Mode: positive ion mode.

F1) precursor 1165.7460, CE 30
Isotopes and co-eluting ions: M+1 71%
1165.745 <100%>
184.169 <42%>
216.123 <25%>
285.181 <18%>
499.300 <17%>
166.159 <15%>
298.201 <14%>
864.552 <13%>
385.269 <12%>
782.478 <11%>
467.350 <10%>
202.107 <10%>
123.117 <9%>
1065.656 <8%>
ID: Low-mass fragments fit 166.159 C11H20N+, 123.117 C9H15+. No formula scored well. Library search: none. Eluted at 176 s.

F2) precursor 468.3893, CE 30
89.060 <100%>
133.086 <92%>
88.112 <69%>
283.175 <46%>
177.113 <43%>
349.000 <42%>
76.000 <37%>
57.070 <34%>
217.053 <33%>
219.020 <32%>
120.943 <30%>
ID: Tentative composition C24H54NO7+. A better scan would help confirm this. The spectrum may be mixed. Eluted at 177 s.
Assigned peaks: 283.175 C12H27O7+ | 57.070 C4H9+

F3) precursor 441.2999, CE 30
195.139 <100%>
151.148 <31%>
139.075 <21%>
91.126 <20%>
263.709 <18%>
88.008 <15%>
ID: Low-mass fragments fit 151.148 C11H19+, 139.075 C8H11O2+. No formula scored well. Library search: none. The spectrum may be mixed. Eluted at 177 s.

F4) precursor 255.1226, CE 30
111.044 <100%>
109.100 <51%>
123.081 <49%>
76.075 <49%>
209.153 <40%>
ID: The ion is C13H19O5+. A better scan would help confirm this. The spectrum may be mixed. Eluted at 177 s.
Assigned peaks: 123.081 C8H11O+ | 111.044 C6H7O2+ | 109.100 C8H13+

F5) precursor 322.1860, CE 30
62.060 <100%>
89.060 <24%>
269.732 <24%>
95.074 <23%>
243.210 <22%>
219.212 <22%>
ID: Tentative composition C14H28NO7+. A better scan would help confirm this. The spectrum may be mixed. Eluted at 177 s.
Ranked candidates for C14H24O7 [M+NH4]+: OCC(COCC1CO1)(COCC1CO1)COCC1CO1: 0.11 | not listed: 0.89
Assigned peaks: 89.060 C4H9O2+ | 62.060 C2H8NO+

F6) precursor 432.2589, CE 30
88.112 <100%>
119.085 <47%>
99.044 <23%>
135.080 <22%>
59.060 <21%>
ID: Low-mass fragments fit 135.080 C9H11O+, 119.085 C9H11+, 99.044 C5H7O2+, 88.112 C5H14N+, 59.060 C2H7N2+. No formula scored well. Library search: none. The spectrum may be mixed. Eluted at 177 s.

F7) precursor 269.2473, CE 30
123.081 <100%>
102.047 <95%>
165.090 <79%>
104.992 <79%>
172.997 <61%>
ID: The ion is C17H33O2+. A better scan would help confirm this. Some main peaks are unassigned, so the spectrum may be mixed. The spectrum may be mixed. Eluted at 177 s.

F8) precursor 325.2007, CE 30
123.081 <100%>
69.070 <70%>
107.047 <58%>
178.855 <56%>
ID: The ion is C18H29O5+. A better scan would help confirm this. The spectrum may be mixed. Eluted at 177 s.
Ranked candidates for C18H28O5 [M+H]+: C=C(C)OC1OC2OC3(C)CCC4C(C)CCC(C1C)C24OO3: 0.04 | CC(=O)CC1OC2OC3(C)CCC4C(C)CCC(C1C)C24OO3: 0.03 | C=CCCCC1COCC1OC(=O)CC(C(=O)O)C1CCCC1: 0.03 | not listed: 0.90
Assigned peaks: 123.081 C8H11O+ | 69.070 C5H9+

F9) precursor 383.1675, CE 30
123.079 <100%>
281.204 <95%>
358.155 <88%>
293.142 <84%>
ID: Tentative composition C17H28NaO8+. Another ion of the same compound would help confirm this. The spectrum may be mixed. Eluted at 177 s.

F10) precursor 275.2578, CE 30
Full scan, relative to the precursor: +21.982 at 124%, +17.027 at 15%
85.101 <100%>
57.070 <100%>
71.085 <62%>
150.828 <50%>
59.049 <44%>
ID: C16H35O3+; most likely C16H34O3 as [M+H]+. No structure assigned. Eluted at 177 s.
Ranked candidates for C16H34O3 [M+H]+: 2-(2-dodecoxyethoxy)ethanol, CCCCCCCCCCCCOCCOCCO: 0.17 | 6-(6-hydroxy-5,5-dimethylhexoxy)-2,2-dimethylhexan-1-ol, CC(C)(CO)CCCCOCCCCC(C)(C)CO: 0.03 | not listed: 0.80
Assigned peaks: 85.101 C6H13+ | 71.085 C5H11+ | 59.049 C3H7O+ | 57.070 C4H9+

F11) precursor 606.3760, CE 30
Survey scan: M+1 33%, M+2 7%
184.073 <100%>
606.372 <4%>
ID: Tentatively the lipid PC 22:2;O (C30H56NO9P, [M+H]+). Eluted at 178 s.
Assigned peaks: 606.372 precursor | 184.073 C5H15NO4P+

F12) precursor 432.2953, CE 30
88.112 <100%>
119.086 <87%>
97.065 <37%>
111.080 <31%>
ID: Tentative composition C22H42NO7+. The spectrum may be mixed. Eluted at 178 s.
Assigned peaks: 119.086 C9H11+ | 111.080 C7H11O+ | 97.065 C6H9O+ | 88.112 C5H14N+

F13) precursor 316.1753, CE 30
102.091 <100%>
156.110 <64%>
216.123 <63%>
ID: Tentative composition C15H26NO6+. A better scan would help confirm this. The spectrum may be mixed. Eluted at 178 s.
Assigned peaks: 216.123 C10H18NO4+ | 102.091 C5H12NO+

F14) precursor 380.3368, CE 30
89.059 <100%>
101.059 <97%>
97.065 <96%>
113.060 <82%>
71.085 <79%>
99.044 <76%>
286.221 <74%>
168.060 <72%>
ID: Tentatively 3,6,9,12-Tetraoxatetracosan-1-ol, CCCCCCCCCCCCOCCOCCOCCOCCO or a related isomer (C20H42O5, [M+NH4]+). The spectrum may be mixed. Eluted at 178 s.
Ranked candidates for C20H42O5 [M+NH4]+: 3,6,9,12-Tetraoxatetracosan-1-ol, CCCCCCCCCCCCOCCOCCOCCOCCO: 0.51 | not listed: 0.49
Assigned peaks: 113.060 C6H9O2+ | 101.059 C5H9O2+ | 99.044 C5H7O2+ | 97.065 C6H9O+ | 71.085 C5H11+

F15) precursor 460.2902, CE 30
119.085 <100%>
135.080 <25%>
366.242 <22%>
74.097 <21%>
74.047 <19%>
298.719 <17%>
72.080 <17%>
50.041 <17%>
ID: Low-mass fragments fit 135.080 C9H11O+, 119.085 C9H11+, 74.097 C4H12N+. No formula scored well. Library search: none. The spectrum may be mixed. Eluted at 178 s.

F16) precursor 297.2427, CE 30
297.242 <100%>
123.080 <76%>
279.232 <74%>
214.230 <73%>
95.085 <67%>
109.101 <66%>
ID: Tentative composition C18H33O3+. The spectrum may be mixed. Eluted at 179 s.
Assigned peaks: 297.242 precursor | 279.232 C18H31O2+ | 123.080 C8H11O+ | 109.101 C8H13+ | 95.085 C7H11+

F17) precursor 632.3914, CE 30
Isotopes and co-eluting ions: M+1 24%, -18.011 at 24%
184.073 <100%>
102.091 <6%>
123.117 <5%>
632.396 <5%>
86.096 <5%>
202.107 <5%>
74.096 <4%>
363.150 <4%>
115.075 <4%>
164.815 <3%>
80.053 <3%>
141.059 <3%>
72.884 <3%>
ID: Probably PS 26:1, C32H60NO10P, as [M+H-H2O]+. A better scan would help confirm this. Eluted at 179 s.
Assigned peaks: 632.396 precursor | 202.107 C9H16NO4+ | 184.073 C5H15NO4P+ | 123.117 C9H15+ | 102.091 C5H12NO+ | 86.096 C5H12N+ | 74.096 C4H12N+

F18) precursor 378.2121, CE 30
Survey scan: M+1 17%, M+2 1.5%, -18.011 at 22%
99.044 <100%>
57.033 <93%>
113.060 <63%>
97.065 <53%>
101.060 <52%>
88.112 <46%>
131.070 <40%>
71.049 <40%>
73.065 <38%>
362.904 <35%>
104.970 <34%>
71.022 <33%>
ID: The ion is C17H32NO8+. A better scan would help confirm this. Eluted at 179 s.
Assigned peaks: 131.070 C6H11O3+ | 113.060 C6H9O2+ | 101.060 C5H9O2+ | 99.044 C5H7O2+ | 97.065 C6H9O+ | 73.065 C4H9O+ | 71.049 C4H7O+ | 57.033 C3H5O+

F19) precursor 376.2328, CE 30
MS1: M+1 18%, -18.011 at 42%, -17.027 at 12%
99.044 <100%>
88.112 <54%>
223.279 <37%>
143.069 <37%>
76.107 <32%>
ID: Tentative composition C18H34NO7+. A better scan would help confirm this. Eluted at 179 s.
Assigned peaks: 99.044 C5H7O2+ | 88.112 C5H14N+

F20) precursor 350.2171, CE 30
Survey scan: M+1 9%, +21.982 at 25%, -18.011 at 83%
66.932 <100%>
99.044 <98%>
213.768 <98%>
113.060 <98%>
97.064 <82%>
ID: Tentative composition C16H32NO7+. A better scan would help confirm this. Eluted at 179 s.
Assigned peaks: 113.060 C6H9O2+ | 99.044 C5H7O2+ | 97.064 C6H9O+

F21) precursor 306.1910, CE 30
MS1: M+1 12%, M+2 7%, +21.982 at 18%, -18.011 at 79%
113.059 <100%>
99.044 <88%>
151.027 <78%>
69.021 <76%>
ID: Tentative composition C14H28NO6+. Eluted at 179 s.
Assigned peaks: 113.059 C6H9O2+ | 99.044 C5H7O2+

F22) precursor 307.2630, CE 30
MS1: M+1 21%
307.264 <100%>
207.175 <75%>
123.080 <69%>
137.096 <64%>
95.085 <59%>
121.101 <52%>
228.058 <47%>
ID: The ion is C20H35O2+. Eluted at 179 s.
Ranked candidates for C20H34O2 [M+H]+: CC(CCO)CCC1(C)C(C)CCC2(C)C(C=O)=CCCC21: 0.08 | CCC(=O)CCC(C)C1CCC2(C)C(=O)CCCC2C1CC: 0.04 | Fusicoserpenol A, C=C1CCC2C(C)(CCC2(O)C(C)C)CC2C1CCC2(C)O: 0.04 | not listed: 0.84
Assigned peaks: 307.264 precursor | 137.096 C9H13O+ | 123.080 C8H11O+ | 121.101 C9H13+ | 95.085 C7H11+

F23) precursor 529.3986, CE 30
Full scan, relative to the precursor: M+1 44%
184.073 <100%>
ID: Tentative formulas, best first: C32H53N2O4+ 0.12. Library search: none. Eluted at 180 s.

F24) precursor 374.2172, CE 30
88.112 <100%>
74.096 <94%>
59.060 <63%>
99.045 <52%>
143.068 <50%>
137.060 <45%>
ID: Tentative composition C18H32NO7+. A better scan would help confirm this. The spectrum may be mixed. Eluted at 180 s.
Assigned peaks: 137.060 C8H9O2+ | 99.045 C5H7O2+ | 88.112 C5H14N+ | 74.096 C4H12N+

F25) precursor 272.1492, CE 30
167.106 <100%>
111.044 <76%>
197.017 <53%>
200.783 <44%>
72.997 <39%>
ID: Tentative composition C13H22NO5+. The spectrum may be mixed. Eluted at 180 s.
Assigned peaks: 167.106 C10H15O2+ | 111.044 C6H7O2+

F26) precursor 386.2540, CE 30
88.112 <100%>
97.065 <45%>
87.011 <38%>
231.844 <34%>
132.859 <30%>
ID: Tentative composition C20H36NO6+. A better scan would help confirm this. The spectrum may be mixed. Eluted at 180 s.
Assigned peaks: 97.065 C6H9O+ | 88.112 C5H14N+

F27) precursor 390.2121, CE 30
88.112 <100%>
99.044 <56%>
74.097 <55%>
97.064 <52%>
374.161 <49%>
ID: Tentative composition C18H32NO8+. The spectrum may be mixed. Eluted at 180 s.
Assigned peaks: 99.044 C5H7O2+ | 97.064 C6H9O+ | 88.112 C5H14N+ | 74.097 C4H12N+

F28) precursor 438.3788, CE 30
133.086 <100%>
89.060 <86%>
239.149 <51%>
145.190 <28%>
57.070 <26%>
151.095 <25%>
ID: C23H52NO6+; most likely C23H48O6 as [M+NH4]+. No structure assigned. Likely class: Organooxygen compounds. The spectrum may be mixed. Eluted at 180 s.
Ranked candidates for C23H48O6 [M+NH4]+: 2-[2-[2-[2-(2-tridecoxyethoxy)ethoxy]ethoxy]ethoxy]ethanol, CCCCCCCCCCCCCOCCOCCOCCOCCOCCO: 0.13 | CCCCCCCCCCCC(C)OCCOCCOCCOCCOCCO (in silico): 0.08 | CCCCCCCC(CCCCC)OCCOCCOCCOCCOCCO: 0.03 | not listed: 0.76
Assigned peaks: 239.149 C10H23O6+ | 151.095 C6H15O4+ | 57.070 C4H9+

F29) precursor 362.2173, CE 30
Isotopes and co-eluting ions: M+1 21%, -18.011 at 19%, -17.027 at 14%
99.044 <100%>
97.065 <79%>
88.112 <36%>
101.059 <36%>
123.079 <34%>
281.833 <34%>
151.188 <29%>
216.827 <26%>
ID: The ion is C17H32NO7+. A better scan would help confirm this. Eluted at 181 s.
Assigned peaks: 123.079 C8H11O+ | 101.059 C5H9O2+ | 99.044 C5H7O2+ | 97.065 C6H9O+

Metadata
Species: Caenorhabditis elegans
Instrument: Thermo Orbitrap ID-X Tribrid
Medium: NGM plates with OP50, 51 mM NaCl
Material: whole worms (day 1 adults)
Method: positive mode lipidomics, C18
Time: day 1 adult
Genotype: osm-8(dr170) mutant
Run details: sample source: C.Elegans tissue
Title: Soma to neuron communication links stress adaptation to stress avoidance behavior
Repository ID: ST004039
